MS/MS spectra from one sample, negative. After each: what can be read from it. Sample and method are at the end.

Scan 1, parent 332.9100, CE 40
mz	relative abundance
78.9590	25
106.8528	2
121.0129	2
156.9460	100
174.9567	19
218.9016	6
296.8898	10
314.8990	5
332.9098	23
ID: Likely inorganic or metal-containing ion. Elutes at 13.6 min.

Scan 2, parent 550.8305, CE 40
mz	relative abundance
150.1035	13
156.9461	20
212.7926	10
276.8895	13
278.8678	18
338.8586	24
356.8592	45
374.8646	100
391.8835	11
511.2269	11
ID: Likely inorganic or metal-containing ion. Elutes at 13.7 min.

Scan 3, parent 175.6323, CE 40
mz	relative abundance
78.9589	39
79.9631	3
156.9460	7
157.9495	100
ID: Likely inorganic or metal-containing ion. The spectrum may be mixed. Elutes at 13.6 min.

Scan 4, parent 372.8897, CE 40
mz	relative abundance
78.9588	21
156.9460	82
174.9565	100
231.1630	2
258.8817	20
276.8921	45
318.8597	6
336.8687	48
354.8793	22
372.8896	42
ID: Likely inorganic or metal-containing ion. Elutes at 13.7 min.

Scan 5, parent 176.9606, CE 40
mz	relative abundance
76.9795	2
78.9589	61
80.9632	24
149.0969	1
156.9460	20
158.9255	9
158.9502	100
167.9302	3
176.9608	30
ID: Likely inorganic or metal-containing ion. Elutes at 13.6 min.

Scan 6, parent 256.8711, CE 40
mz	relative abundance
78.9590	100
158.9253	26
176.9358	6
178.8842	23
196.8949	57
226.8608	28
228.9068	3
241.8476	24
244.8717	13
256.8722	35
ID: Likely inorganic or metal-containing ion. Elutes at 13.7 min.

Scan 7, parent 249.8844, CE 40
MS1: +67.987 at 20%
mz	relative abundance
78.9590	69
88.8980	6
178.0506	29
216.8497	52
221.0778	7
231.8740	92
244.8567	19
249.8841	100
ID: Likely inorganic or metal-containing ion. Elutes at 13.7 min.

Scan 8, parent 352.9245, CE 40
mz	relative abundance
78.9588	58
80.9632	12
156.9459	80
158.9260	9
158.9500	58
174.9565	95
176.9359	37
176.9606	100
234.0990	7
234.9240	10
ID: Likely inorganic or metal-containing ion. Elutes at 13.7 min.

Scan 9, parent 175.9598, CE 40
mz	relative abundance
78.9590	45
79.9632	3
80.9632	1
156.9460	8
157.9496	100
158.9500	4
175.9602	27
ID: Likely inorganic or metal-containing ion. Elutes at 13.6 min.

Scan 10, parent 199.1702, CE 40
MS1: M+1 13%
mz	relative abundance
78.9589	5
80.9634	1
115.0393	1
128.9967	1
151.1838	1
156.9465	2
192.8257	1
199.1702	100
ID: The ion is C12H23O2-. Elutes at 13.6 min.

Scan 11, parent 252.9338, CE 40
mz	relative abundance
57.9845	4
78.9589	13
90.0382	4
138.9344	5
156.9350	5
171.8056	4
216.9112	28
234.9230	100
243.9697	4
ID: Likely inorganic or metal-containing ion. Elutes at 13.7 min.

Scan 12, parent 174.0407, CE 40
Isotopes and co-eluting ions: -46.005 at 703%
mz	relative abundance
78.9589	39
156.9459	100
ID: Ion formula probably C6H8NO5-. Much of the strong signal is not assigned to this ion. Elutes at 13.6 min.

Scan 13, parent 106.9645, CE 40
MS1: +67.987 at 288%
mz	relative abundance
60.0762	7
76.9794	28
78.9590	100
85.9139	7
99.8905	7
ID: Likely inorganic or metal-containing ion. Elutes at 13.7 min.

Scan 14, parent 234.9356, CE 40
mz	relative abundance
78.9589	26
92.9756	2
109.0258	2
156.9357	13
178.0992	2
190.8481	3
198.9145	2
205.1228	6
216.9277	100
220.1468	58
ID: Likely inorganic or metal-containing ion. The spectrum may be mixed. Elutes at 13.6 min.

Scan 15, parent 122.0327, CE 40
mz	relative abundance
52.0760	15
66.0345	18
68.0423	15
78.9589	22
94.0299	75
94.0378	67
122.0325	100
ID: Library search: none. No confident formula. Precursor loses CO to 94.0378. Elutes at 13.6 min.

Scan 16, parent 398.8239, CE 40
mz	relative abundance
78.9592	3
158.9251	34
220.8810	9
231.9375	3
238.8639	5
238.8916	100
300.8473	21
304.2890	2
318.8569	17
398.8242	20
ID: Likely inorganic or metal-containing ion. Elutes at 13.7 min.

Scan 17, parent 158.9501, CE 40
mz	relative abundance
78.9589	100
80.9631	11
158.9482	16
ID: Likely inorganic or metal-containing ion. The spectrum may be mixed. Elutes at 13.7 min.

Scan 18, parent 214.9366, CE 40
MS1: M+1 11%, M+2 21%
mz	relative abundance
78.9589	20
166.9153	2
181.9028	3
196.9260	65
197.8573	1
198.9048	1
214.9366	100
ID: Likely inorganic or metal-containing ion. Elutes at 13.6 min.

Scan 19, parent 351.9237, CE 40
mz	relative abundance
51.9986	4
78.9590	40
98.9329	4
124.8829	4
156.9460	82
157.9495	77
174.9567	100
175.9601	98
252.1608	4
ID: Likely inorganic or metal-containing ion. Elutes at 13.7 min.

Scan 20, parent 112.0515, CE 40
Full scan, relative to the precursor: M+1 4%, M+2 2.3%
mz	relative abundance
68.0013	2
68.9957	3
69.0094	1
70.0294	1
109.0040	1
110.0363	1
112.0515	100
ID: The ion is C4H6N3O-. Elutes at 13.7 min.

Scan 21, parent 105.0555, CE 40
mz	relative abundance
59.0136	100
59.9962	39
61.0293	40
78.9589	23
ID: Tentatively Diethylene glycol, OCCOCCO or a related isomer (C4H10O3, [M-H]-). Likely class: Organooxygen compounds. Elutes at 13.6 min.
Peak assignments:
- 61.0293 C2H5O2- (loss of C2H4O)
- 59.0136 C2H3O2- (loss of C2H6O)
Possible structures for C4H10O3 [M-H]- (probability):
- Diethylene glycol, OCCOCCO (50%)
- something else (50%)

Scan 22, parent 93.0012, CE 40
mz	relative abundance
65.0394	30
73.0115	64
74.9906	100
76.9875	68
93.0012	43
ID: Ion formula probably C2H5O2S-. Another ion of the same compound would help confirm this. The spectrum may be mixed. Elutes at 13.7 min.

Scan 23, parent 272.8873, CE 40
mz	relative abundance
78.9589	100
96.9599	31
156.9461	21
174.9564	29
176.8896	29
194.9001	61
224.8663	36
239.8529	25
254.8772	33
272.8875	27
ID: Likely inorganic or metal-containing ion. Elutes at 13.7 min.

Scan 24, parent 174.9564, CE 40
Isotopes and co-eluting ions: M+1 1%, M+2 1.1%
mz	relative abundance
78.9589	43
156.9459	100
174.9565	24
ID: Likely Medronic acid, O=P(O)(O)CP(=O)(O)O (CH6O6P2, [M-H]-). Likely class: Organic phosphonic acids and derivatives. Elutes at 13.7 min.
Peak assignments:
- 174.9565 CH5O6P2- precursor
- 156.9459 CH3O5P2- (loss of H2O)
- 78.9589 O3P- metaphosphate
Possible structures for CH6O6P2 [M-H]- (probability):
- Medronic acid, O=P(O)(O)CP(=O)(O)O (81%)
- something else (19%)

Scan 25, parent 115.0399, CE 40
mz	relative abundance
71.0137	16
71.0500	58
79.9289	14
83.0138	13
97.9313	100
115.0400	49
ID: Ion C5H7O3-, likely [M-H]- of C5H8O3; structure open. The spectrum may be mixed. Elutes at 13.7 min.

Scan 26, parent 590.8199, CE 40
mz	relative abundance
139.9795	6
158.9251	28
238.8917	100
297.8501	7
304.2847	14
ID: Likely inorganic or metal-containing ion. Elutes at 13.6 min.

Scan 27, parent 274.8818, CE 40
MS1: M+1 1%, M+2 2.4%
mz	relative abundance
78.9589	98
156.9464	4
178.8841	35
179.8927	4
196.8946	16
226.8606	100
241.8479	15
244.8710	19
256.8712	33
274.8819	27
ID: Likely inorganic or metal-containing ion. Elutes at 13.7 min.

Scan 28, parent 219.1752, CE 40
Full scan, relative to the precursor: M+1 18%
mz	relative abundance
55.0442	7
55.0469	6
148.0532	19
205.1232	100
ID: Ion formula probably C15H23O-. Much of the strong signal is not assigned to this ion. Elutes at 13.6 min.

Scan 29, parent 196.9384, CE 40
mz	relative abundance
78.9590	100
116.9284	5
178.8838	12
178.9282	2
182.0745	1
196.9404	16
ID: Likely Medronic acid, O=P(O)(O)CP(=O)(O)O (CH6O6P2, [M+Na-2H]-). Likely class: Organic phosphonic acids and derivatives. Another ion of the same compound would help confirm this. Elutes at 13.6 min.
Peak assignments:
- 196.9404 CH4NaO6P2- precursor
- 78.9590 O3P- metaphosphate

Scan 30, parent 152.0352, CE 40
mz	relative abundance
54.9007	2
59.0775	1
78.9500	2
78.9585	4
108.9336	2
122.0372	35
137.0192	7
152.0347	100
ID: Ion C7H6NO3-, likely [M-H]- of C7H7NO3; structure open. Elutes at 13.7 min.

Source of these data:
Instrument: Thermo Q Exactive HF-X Orbitrap
Run type: pooled QC
Method: data-dependent MS/MS, negative mode
Run details: material: Brain; chromatography: HILIC; SeQuant ZIC- pHILIC (150 x 2.1mm,5um)
Title: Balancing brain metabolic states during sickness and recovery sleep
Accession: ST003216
